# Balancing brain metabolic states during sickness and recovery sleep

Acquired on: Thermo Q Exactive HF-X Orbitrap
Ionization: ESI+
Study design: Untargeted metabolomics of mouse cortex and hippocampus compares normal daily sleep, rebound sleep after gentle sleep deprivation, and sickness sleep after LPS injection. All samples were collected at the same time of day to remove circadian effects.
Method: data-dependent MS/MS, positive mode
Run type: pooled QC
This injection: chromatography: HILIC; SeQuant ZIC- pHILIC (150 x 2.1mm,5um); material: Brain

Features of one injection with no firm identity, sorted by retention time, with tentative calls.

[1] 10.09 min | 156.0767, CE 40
	83.060|6 [C4H7N2+ from *Cc1c[nH]cn1]
	93.045|5 [C5H5N2+]
	95.060|7 [C5H7N2+]
	110.071|100 [C5H8N3+ histidine immonium]
	156.077|23 [C6H10N3O2+ precursor]
Result: Likely histidine, NC(Cc1c[nH]cn1)C(=O)O (C6H9N3O2, [M+H]+). Likely class: Carboxylic acids and derivatives. (p = 0.78).
Possible structures for C6H9N3O2 [M+H]+ (probability): histidine, NC(Cc1c[nH]cn1)C(=O)O, p=78%; not listed, p=22%

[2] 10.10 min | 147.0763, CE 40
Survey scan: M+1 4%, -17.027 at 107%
	64.927|6
	84.044|100 [C4H6NO+]
	91.054|3
	101.070|7 [C4H9N2O+]
	123.964|17
	130.050|73 [C5H8NO3+]
	147.079|7
Result: Likely Glutamine, NC(=O)CCC(N)C(=O)O (C5H10N2O3, [M+H]+). (p = 0.71).
Possible structures for C5H10N2O3 [M+H]+ (probability): Glutamine, NC(=O)CCC(N)C(=O)O, p=71%; not listed, p=29%

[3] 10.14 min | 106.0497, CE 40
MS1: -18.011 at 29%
	55.020|3
	60.044|100 [C2H6NO+]
	69.920|3
	70.065|25
	79.054|3
	88.039|12 [C3H6NO2+]
	88.075|32
	106.049|4 [C3H8NO3+ precursor]
Result: Likely SERINE, NC(CO)C(=O)O (C3H7NO3, [M+H]+). (p = 0.85).
Possible structures for C3H7NO3 [M+H]+ (probability): SERINE, NC(CO)C(=O)O, p=85%; not listed, p=15%

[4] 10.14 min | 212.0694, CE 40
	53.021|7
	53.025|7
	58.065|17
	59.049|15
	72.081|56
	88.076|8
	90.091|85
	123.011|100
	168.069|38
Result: Candidate ion formulas, none certain: C5H14N3O4S+ (89% of fragment height). Low-mass fragments fit 90.091 C4H12NO+, 88.076 C4H10NO+, 72.081 C4H10N+, 59.049 C3H7O+, 58.065 C3H8N+. The spectrum may be mixed.

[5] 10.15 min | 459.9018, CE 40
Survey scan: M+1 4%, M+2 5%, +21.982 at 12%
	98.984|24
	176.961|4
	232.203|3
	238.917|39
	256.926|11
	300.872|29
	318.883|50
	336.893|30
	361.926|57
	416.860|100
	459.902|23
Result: Likely inorganic or metal-containing ion. (p = 0.80)

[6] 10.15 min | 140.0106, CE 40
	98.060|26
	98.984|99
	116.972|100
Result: Composition C2H7NO4P+; not identified further.

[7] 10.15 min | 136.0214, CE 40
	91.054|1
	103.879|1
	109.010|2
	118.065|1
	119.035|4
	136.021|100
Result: Best ion formula, uncertain: C7H6NS+. A better scan would help confirm this. The spectrum may be mixed.

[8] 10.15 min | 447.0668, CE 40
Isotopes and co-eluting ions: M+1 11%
	73.047|5
	91.057|5
	97.028|6 [C5H5O2+]
	112.050|100 [C4H6N3O+]
	324.059|15 [C9H15N3O8P+]
	361.027|7
Result: Likely Cdp-ethanolamine, NCCOP(=O)(O)OP(=O)(O)OCC1OC(n2ccc(N)nc2=O)C(O)C1O or a close isomer (C11H20N4O11P2, [M+H]+). (p = 0.80).
Possible structures for C11H20N4O11P2 [M+H]+ (probability): Cdp-ethanolamine, NCCOP(=O)(O)OP(=O)(O)OCC1OC(n2ccc(N)nc2=O)C(O)C1O, p=24%; not listed, p=76%

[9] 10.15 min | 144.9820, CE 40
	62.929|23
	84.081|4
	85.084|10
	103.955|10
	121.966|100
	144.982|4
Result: Likely inorganic or metal-containing ion. A better scan would help confirm this. (p = 0.78)

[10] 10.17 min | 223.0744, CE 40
	56.049|5 [C3H6N+]
	88.021|68 [C3H6NS+]
	98.984|9
	134.027|100 [C4H8NO2S+]
	149.023|69
	177.054|15
	223.075|21 [C7H15N2O4S+ precursor]
Result: Likely Cystathionine, NC(CCSCC(N)C(=O)O)C(=O)O (C7H14N2O4S, [M+H]+). Likely class: Carboxylic acids and derivatives. (p = 0.90) The spectrum may be mixed.
Possible structures for C7H14N2O4S [M+H]+ (probability): Cystathionine, NC(CCSCC(N)C(=O)O)C(=O)O, p=90%; not listed, p=10%

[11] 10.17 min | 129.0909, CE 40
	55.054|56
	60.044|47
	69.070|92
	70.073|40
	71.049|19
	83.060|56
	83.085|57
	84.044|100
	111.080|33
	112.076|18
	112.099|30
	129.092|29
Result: C7H13O2+; most likely C7H12O2 as [M+H]+. No structure assigned. The spectrum may be mixed.

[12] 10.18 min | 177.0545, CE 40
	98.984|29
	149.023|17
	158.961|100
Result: Reads as calcium adduct ion (CaC4H13N2O3+). (p = 0.64) The spectrum may be mixed.

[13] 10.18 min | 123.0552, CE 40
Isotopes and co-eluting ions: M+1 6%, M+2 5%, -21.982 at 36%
	67.054|3 [C5H7+]
	79.054|2
	80.049|13 [C5H6N+]
	81.070|12
	95.086|3
	96.044|4 [C5H6NO+]
	123.055|100 [C6H7N2O+ precursor]
Result: Tentatively Nicotinamide, NC(=O)c1cccnc1 (C6H6N2O, [M+H]+). (p = 0.61).
Possible structures for C6H6N2O [M+H]+ (probability): Nicotinamide, NC(=O)c1cccnc1, p=61%; not listed, p=39%

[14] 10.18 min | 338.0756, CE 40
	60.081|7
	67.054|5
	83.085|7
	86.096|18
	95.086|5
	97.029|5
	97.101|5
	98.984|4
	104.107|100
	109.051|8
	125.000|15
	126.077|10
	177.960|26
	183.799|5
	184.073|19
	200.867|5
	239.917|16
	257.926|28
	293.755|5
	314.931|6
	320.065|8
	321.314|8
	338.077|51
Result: Candidate ion formulas, none certain: C8H22NO9P2+ (64% of fragment height). Low-mass fragments fit 109.051 C4H5N4+, 104.107 C5H14NO+, 97.029 C5H5O2+, 86.096 C5H12N+, 83.085 C6H11+, 60.081 C3H10N+. Commonly read as 104.107 (choline), though other structures fit. The spectrum may be mixed.

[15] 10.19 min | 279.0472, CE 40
	57.070|9 [C4H9+]
	81.034|17 [C5H5O+]
	84.081|8
	98.984|67 [H4O4P+]
	109.028|25 [C6H5O2+]
	149.023|100
	163.060|7
	180.933|5
	181.070|11 [C6H13O6+]
	198.909|5
Result: C6H16O10P+; most likely C6H15O10P as [M+H]+. No structure assigned. A better scan would help confirm this. (p = 0.79) The spectrum may be mixed.
Possible structures for C6H15O10P [M+H]+ (probability): O=P(O)(O)OC(O)C(O)C(O)C(O)C(O)CO, p=13%; O=P(O)(O)OCC(O)C(O)C(O)C(O)C(O)O (in silico), p=9%; not listed, p=78%

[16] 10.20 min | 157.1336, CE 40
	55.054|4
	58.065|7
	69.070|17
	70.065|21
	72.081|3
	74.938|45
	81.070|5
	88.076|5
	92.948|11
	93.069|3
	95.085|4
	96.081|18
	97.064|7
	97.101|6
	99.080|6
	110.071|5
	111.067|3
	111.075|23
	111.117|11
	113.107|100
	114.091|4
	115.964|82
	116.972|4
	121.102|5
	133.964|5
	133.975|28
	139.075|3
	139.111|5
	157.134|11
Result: C8H17N2O+; most likely C8H16N2O as [M+H]+. No structure assigned. Much of the strong signal is not assigned to this ion. The spectrum may be mixed.
